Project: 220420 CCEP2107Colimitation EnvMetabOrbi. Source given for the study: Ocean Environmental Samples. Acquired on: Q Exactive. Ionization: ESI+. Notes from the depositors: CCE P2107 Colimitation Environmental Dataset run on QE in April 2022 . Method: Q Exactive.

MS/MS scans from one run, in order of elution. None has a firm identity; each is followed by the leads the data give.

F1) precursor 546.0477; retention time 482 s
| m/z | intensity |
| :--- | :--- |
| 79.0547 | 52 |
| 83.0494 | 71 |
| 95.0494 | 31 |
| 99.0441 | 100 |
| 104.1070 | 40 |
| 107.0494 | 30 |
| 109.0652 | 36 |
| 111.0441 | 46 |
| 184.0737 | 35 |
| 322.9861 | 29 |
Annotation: Fragments with one fitting formula: 111.0441 C6H7O2+, 109.0652 C7H9O+, 107.0494 C7H7O+, 104.1070 C5H14NO+, 99.0441 C5H7O2+, 95.0494 C6H7O+, 83.0494 C5H7O+, 79.0547 C6H7+. Commonly read as 104.1070 (choline), though other structures fit.

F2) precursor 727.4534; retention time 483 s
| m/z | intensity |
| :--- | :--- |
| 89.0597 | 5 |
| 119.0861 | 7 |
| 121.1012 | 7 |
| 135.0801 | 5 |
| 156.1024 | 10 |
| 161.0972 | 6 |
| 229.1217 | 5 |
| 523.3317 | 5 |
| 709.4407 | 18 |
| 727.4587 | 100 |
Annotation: Fragments with one fitting formula: 156.1024 C8H14NO2+, 135.0801 C9H11O+, 119.0861 C9H11+, 89.0597 C4H9O2+. Commonly read as 89.0597 (polyethylene glycol unit), though other structures fit.

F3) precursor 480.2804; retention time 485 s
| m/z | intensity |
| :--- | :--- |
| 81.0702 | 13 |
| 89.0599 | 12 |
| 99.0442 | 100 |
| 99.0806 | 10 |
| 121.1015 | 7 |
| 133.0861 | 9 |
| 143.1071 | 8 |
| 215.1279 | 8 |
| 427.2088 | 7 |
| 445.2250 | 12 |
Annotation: C22H42NO10+; most likely C22H38O10 as [M+NH4]+. No structure assigned. A better scan would help confirm this. Confidence 0.92.

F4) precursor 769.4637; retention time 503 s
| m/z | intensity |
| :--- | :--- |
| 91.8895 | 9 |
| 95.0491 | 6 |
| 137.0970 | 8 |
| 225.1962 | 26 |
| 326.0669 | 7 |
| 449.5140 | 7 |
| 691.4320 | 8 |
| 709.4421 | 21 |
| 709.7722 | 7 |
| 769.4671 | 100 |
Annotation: Neutral losses: C2H4O2 to 709.4421. Fragments with one fitting formula: 95.0491 C6H7O+.

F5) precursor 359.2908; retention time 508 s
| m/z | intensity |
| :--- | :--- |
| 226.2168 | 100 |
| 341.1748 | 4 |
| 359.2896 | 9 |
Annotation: C19H39N2O4+; most likely C19H38N2O4 as [M+H]+. No structure assigned. Confidence 0.81.
Candidates for C19H38N2O4 [M+H]+, with the chance of each: CCCCCCCCCCCC(=O)NCCN(CCO)CCC(=O)O 0.19; CCCCCCCCCCCC(=O)NCCN(CCO)C(C)C(=O)O 0.06; something else 0.75

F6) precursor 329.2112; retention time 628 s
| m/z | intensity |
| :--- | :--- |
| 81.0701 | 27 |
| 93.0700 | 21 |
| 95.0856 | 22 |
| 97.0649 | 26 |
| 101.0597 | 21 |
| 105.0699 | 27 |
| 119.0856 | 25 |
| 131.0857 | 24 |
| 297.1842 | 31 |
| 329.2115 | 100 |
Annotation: Fragment formulas: 105.0699 C8H9+, 97.0649 C6H9O+, 81.0701 C6H9+. Composition C21H29O3+; not identified further. Confidence 1.00.

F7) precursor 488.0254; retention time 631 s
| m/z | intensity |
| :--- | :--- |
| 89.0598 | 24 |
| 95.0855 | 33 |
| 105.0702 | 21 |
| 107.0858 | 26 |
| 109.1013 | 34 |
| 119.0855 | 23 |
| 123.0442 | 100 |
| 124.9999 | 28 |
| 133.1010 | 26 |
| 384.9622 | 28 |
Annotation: Fragments with one fitting formula: 123.0442 C7H7O2+, 119.0855 C9H11+, 109.1013 C8H13+, 107.0858 C8H11+, 105.0702 C8H9+, 95.0855 C7H11+, 89.0598 C4H9O2+. Commonly read as 89.0598 (polyethylene glycol unit), though other structures fit.

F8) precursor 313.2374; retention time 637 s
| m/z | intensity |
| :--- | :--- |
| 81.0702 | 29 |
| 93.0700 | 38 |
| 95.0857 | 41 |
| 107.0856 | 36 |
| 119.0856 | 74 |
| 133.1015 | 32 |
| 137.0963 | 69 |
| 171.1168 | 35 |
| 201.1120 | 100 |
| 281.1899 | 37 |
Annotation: Main product ions: 201.1120 C10H17O4+, 137.0963 C9H13O+, 119.0856 C9H11+, 107.0856 C8H11+, 95.0857 C7H11+, 93.0700 C7H9+. C18H33O4+; most likely C18H32O4 as [M+H]+. No structure assigned. Confidence 0.83.

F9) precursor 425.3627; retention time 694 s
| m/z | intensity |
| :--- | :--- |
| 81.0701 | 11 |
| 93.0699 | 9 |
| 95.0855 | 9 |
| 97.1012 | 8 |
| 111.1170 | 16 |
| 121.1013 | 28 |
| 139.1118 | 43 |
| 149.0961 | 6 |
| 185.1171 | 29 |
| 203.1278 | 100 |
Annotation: C26H49O4+; most likely C26H48O4 as [M+H]+. No structure assigned. Class: Fatty Acyls. Confidence 0.88.

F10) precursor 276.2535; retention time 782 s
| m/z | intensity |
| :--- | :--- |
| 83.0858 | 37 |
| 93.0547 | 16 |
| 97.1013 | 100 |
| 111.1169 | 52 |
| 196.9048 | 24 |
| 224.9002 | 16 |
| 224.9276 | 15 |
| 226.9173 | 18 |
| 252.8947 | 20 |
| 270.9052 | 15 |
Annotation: Fragment formulas: 111.1169 C8H15+, 97.1013 C7H13+, 93.0547 C3H9O3+, 83.0858 C6H11+. Best ion formula, uncertain: C15H34NO3+. Confidence 0.83.

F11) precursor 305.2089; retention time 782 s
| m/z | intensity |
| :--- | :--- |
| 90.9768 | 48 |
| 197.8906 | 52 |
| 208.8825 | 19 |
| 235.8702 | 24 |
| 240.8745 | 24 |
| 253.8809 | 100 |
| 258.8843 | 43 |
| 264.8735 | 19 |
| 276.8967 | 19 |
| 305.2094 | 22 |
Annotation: Composition C17H30NaO3+; not identified further. Another ion of the same compound would help confirm this. Some main peaks are unassigned, so the spectrum may be mixed.
